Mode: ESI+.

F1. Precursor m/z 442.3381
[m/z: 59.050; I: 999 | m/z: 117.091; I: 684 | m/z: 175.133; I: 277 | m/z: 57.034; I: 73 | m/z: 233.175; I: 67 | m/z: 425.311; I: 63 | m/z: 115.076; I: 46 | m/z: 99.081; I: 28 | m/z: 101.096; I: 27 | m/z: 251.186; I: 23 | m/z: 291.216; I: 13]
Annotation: Likely PPG (7), CC(O)COC(C)COC(C)COC(C)COC(C)COC(C)COC(C)CO (C21H44O8, [M+NH4]+). Class: Organooxygen compounds. Confidence 0.86. Eluted at 6.2 min.
Structure candidates for C21H44O8 [M+NH4]+, most likely first: 86% PPG (7), CC(O)COC(C)COC(C)COC(C)COC(C)COC(C)COC(C)CO; 3% CC(O)COCC(C)OCC(C)OCC(C)OCC(C)OCC(C)OCC(C)O; 11% something else

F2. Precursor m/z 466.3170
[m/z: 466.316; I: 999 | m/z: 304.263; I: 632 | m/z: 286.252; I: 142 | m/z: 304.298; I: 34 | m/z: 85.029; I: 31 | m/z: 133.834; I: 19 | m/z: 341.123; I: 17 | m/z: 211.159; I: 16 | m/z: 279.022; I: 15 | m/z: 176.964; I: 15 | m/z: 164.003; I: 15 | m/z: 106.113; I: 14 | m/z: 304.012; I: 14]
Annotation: Peaks explained: 304.263 C20H34NO+, 85.029 C4H5O2+. Best ion formula, uncertain: C26H44NO6+. Confidence 0.88. Eluted at 5.9 min.

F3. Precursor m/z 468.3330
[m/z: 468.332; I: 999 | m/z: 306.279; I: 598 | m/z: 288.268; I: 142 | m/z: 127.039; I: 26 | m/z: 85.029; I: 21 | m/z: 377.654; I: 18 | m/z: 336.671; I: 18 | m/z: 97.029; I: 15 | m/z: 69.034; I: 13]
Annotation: Tentative formulas, best first: C26H46NO6+, score 0.60. The first would be C26H45NO6 as [M+H]+. Neutral losses: C6H10O5 to 306.279, C6H12O6 to 288.268. Eluted at 6.1 min.

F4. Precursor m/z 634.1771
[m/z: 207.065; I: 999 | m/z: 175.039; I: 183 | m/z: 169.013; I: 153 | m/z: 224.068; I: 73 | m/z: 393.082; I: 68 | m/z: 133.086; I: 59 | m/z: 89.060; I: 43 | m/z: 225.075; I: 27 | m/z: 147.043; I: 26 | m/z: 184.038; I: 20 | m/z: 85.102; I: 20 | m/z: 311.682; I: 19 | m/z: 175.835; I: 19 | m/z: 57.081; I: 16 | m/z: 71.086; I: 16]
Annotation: Assigned ions: 207.065 C11H11O4+, 175.039 C10H7O3+. Likely formula C29H28O15 ([M+NH4]+, ion C29H32NO15+). Confidence 0.83. Eluted at 6.2 min.

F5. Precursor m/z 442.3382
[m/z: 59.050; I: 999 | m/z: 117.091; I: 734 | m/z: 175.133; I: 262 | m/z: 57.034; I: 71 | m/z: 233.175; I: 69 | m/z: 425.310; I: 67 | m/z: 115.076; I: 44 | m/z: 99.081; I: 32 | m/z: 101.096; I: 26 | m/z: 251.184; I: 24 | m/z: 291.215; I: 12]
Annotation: Likely PPG (7), CC(O)COC(C)COC(C)COC(C)COC(C)COC(C)COC(C)CO (C21H44O8, [M+NH4]+). Class: Organooxygen compounds. Confidence 0.86. Eluted at 6.2 min.
Structure candidates for C21H44O8 [M+NH4]+, most likely first: 86% PPG (7), CC(O)COC(C)COC(C)COC(C)COC(C)COC(C)COC(C)CO; 3% CC(O)COCC(C)OCC(C)OCC(C)OCC(C)OCC(C)OCC(C)O; 11% something else

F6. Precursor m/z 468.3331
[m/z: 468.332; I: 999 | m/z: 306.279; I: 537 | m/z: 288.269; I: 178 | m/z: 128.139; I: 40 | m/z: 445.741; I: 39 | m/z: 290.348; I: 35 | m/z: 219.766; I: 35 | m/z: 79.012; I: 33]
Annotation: Best ion formula, uncertain: C26H46NO6+. Confidence 0.51. Eluted at 6.1 min.

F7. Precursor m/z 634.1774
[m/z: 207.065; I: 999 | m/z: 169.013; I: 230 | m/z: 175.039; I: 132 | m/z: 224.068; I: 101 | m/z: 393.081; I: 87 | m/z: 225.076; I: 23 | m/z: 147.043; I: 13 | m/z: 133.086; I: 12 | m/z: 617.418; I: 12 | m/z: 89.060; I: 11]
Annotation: Likely formula C29H28O15 ([M+NH4]+, ion C29H32NO15+). Confidence 0.83. Eluted at 6.0 min.

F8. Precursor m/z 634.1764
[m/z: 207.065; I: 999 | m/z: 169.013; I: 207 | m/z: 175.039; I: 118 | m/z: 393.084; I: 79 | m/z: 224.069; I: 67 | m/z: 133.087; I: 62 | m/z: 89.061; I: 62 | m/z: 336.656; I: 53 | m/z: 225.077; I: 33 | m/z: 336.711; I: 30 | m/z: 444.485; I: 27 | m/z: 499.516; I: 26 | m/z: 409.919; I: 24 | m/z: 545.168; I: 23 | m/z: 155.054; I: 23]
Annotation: Likely formula C29H28O15 ([M+NH4]+, ion C29H32NO15+). Confidence 0.82. Eluted at 6.2 min.

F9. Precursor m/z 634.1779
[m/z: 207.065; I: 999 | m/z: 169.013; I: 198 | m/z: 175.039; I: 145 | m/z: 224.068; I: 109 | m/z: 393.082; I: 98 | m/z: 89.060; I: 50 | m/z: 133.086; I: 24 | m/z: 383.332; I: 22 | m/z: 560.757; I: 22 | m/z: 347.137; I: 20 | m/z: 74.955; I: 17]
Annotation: Likely formula C29H28O15 ([M+NH4]+, ion C29H32NO15+). Confidence 0.83. Eluted at 6.0 min.

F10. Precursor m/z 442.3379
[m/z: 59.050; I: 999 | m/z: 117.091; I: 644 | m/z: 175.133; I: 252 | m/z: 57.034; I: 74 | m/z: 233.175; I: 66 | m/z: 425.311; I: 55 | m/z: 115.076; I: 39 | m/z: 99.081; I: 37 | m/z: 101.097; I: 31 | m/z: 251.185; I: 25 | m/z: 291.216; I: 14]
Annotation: Likely PPG (7), CC(O)COC(C)COC(C)COC(C)COC(C)COC(C)COC(C)CO (C21H44O8, [M+NH4]+). Class: Organooxygen compounds. Confidence 0.86. Eluted at 6.2 min.
Structure candidates for C21H44O8 [M+NH4]+, most likely first: 86% PPG (7), CC(O)COC(C)COC(C)COC(C)COC(C)COC(C)COC(C)CO; 3% CC(O)COCC(C)OCC(C)OCC(C)OCC(C)OCC(C)OCC(C)O; 11% something else

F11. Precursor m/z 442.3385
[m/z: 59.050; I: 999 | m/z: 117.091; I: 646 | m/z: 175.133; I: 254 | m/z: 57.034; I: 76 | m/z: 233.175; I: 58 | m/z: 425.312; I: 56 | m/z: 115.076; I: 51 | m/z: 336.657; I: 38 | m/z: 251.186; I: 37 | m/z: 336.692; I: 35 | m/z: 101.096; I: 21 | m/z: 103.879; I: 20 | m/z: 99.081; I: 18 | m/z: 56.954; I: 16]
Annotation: Fragment formulas: 425.312 C21H45O8+, 233.175 C12H25O4+, 175.133 C9H19O3+, 117.091 C6H13O2+, 59.050 C3H7O+, 57.034 C3H5O+. Likely PPG (7), CC(O)COC(C)COC(C)COC(C)COC(C)COC(C)COC(C)CO (C21H44O8, [M+NH4]+). Class: Organooxygen compounds. Confidence 0.86. Eluted at 6.1 min.
Structure candidates for C21H44O8 [M+NH4]+, most likely first: 86% PPG (7), CC(O)COC(C)COC(C)COC(C)COC(C)COC(C)COC(C)CO; 3% CC(O)COCC(C)OCC(C)OCC(C)OCC(C)OCC(C)OCC(C)O; 11% something else

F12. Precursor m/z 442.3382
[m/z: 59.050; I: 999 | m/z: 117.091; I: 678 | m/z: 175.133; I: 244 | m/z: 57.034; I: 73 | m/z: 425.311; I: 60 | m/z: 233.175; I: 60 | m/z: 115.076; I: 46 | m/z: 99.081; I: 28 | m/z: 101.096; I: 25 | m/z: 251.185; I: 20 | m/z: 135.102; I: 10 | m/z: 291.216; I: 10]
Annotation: Likely PPG (7), CC(O)COC(C)COC(C)COC(C)COC(C)COC(C)COC(C)CO (C21H44O8, [M+NH4]+). Class: Organooxygen compounds. Confidence 0.86. Eluted at 6.2 min.
Structure candidates for C21H44O8 [M+NH4]+, most likely first: 86% PPG (7), CC(O)COC(C)COC(C)COC(C)COC(C)COC(C)COC(C)CO; 3% CC(O)COCC(C)OCC(C)OCC(C)OCC(C)OCC(C)OCC(C)O; 11% something else

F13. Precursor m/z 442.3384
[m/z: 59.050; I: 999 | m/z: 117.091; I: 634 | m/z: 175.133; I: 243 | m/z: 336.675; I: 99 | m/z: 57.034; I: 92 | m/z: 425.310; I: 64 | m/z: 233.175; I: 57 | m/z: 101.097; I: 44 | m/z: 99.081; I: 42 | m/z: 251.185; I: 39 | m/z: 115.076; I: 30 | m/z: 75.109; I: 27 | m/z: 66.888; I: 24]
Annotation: Fragments: 425.310 C21H45O8+, 233.175 C12H25O4+, 175.133 C9H19O3+, 117.091 C6H13O2+, 59.050 C3H7O+, 57.034 C3H5O+. Likely PPG (7), CC(O)COC(C)COC(C)COC(C)COC(C)COC(C)COC(C)CO (C21H44O8, [M+NH4]+). Class: Organooxygen compounds. Confidence 0.86. Eluted at 6.1 min.
Structure candidates for C21H44O8 [M+NH4]+, most likely first: 86% PPG (7), CC(O)COC(C)COC(C)COC(C)COC(C)COC(C)COC(C)CO; 3% CC(O)COCC(C)OCC(C)OCC(C)OCC(C)OCC(C)OCC(C)O; 11% something else

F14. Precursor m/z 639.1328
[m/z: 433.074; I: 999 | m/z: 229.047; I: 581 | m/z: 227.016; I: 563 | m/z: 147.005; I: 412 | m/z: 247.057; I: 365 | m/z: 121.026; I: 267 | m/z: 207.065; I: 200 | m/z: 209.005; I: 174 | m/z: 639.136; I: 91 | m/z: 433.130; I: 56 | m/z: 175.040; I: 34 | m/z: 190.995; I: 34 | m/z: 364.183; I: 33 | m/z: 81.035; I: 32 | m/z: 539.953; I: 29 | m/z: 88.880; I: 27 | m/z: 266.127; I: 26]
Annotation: Fragment formulas: 433.074 C18H18NaO11+, 229.047 C11H10NaO4+, 227.016 C7H8NaO7+, 147.005 C6H4NaO3+. Likely formula C29H28O15 ([M+Na]+, ion C29H28NaO15+). Confidence 0.83. Eluted at 5.9 min.

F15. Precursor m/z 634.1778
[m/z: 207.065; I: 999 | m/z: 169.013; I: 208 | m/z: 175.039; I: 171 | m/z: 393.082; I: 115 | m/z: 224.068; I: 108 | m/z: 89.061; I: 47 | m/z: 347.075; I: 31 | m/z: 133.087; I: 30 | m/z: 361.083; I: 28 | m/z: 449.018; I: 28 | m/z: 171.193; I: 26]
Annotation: Likely formula C29H28O15 ([M+NH4]+, ion C29H32NO15+). Confidence 0.83. Eluted at 6.0 min.

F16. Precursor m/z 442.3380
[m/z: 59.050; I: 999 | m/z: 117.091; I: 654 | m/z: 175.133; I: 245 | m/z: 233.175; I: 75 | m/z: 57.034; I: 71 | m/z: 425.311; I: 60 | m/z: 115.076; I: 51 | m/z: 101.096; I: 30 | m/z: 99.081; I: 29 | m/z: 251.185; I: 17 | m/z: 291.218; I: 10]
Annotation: Likely PPG (7), CC(O)COC(C)COC(C)COC(C)COC(C)COC(C)COC(C)CO (C21H44O8, [M+NH4]+). Class: Organooxygen compounds. Confidence 0.86. Eluted at 6.2 min.
Structure candidates for C21H44O8 [M+NH4]+, most likely first: 86% PPG (7), CC(O)COC(C)COC(C)COC(C)COC(C)COC(C)COC(C)CO; 3% CC(O)COCC(C)OCC(C)OCC(C)OCC(C)OCC(C)OCC(C)O; 11% something else

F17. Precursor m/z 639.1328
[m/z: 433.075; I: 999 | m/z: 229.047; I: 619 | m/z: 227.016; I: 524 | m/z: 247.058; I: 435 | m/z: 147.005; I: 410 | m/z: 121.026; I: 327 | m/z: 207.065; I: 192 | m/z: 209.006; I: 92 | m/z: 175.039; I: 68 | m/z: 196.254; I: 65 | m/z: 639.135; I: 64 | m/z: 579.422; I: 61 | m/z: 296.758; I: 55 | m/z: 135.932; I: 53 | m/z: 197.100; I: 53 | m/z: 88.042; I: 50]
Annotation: Likely formula C29H28O15 ([M+Na]+, ion C29H28NaO15+). Confidence 0.83. Eluted at 6.0 min.

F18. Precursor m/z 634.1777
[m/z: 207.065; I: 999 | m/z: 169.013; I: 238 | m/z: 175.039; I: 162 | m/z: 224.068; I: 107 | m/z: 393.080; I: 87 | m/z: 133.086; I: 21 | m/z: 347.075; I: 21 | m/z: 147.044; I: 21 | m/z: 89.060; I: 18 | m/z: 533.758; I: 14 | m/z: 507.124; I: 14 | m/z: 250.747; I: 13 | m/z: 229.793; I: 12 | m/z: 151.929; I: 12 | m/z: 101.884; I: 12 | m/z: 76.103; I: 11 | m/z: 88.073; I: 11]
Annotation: Likely formula C29H28O15 ([M+NH4]+, ion C29H32NO15+). Confidence 0.83. Eluted at 6.0 min.

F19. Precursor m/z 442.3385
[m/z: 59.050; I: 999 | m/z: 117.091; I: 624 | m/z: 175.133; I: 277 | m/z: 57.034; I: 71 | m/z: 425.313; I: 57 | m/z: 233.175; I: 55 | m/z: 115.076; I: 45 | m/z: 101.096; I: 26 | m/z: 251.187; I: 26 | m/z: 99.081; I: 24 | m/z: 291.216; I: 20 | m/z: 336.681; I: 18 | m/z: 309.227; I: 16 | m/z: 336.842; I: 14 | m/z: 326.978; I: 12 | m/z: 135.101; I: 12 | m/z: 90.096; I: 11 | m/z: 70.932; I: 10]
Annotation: Likely PPG (7), CC(O)COC(C)COC(C)COC(C)COC(C)COC(C)COC(C)CO (C21H44O8, [M+NH4]+). Class: Organooxygen compounds. Confidence 0.86. Eluted at 6.1 min.
Structure candidates for C21H44O8 [M+NH4]+, most likely first: 86% PPG (7), CC(O)COC(C)COC(C)COC(C)COC(C)COC(C)COC(C)CO; 3% CC(O)COCC(C)OCC(C)OCC(C)OCC(C)OCC(C)OCC(C)O; 11% something else

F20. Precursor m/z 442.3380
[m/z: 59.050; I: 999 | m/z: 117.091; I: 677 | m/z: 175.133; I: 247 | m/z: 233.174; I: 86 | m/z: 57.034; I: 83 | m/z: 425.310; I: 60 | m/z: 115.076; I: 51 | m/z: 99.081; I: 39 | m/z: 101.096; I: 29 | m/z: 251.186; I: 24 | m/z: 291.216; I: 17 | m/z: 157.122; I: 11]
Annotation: Peaks explained: 425.310 C21H45O8+, 233.174 C12H25O4+, 175.133 C9H19O3+, 117.091 C6H13O2+, 59.050 C3H7O+, 57.034 C3H5O+. Likely PPG (7), CC(O)COC(C)COC(C)COC(C)COC(C)COC(C)COC(C)CO (C21H44O8, [M+NH4]+). Class: Organooxygen compounds. Confidence 0.86. Eluted at 6.2 min.
Structure candidates for C21H44O8 [M+NH4]+, most likely first: 86% PPG (7), CC(O)COC(C)COC(C)COC(C)COC(C)COC(C)COC(C)CO; 3% CC(O)COCC(C)OCC(C)OCC(C)OCC(C)OCC(C)OCC(C)O; 11% something else

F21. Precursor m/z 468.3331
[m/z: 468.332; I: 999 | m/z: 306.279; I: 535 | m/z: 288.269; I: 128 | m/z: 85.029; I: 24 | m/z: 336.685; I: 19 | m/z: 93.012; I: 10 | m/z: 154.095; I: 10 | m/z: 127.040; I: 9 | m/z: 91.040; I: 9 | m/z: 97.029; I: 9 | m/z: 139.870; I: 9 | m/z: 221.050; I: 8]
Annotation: Tentative formulas, best first: C26H46NO6+, score 0.45. Neutral losses: C6H10O5 to 306.279, C6H12O6 to 288.269. Eluted at 6.1 min.

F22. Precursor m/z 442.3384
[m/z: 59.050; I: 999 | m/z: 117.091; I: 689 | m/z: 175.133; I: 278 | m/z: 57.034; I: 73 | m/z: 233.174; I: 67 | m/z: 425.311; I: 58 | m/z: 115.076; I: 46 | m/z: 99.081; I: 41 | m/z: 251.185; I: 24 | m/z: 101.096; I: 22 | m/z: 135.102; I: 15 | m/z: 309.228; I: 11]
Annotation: Fragments: 175.133 C9H19O3+, 117.091 C6H13O2+, 59.050 C3H7O+, 57.034 C3H5O+. Likely PPG (7), CC(O)COC(C)COC(C)COC(C)COC(C)COC(C)COC(C)CO (C21H44O8, [M+NH4]+). Class: Organooxygen compounds. Confidence 0.86. Eluted at 6.1 min.
Structure candidates for C21H44O8 [M+NH4]+, most likely first: 86% PPG (7), CC(O)COC(C)COC(C)COC(C)COC(C)COC(C)COC(C)CO; 3% CC(O)COCC(C)OCC(C)OCC(C)OCC(C)OCC(C)OCC(C)O; 11% something else

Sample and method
Source: Anthurium andraeanum
Mass spectrometer: Orbitrap Fusion
Material: leaf
Setting: botanical garden, adult live plants
Dataset: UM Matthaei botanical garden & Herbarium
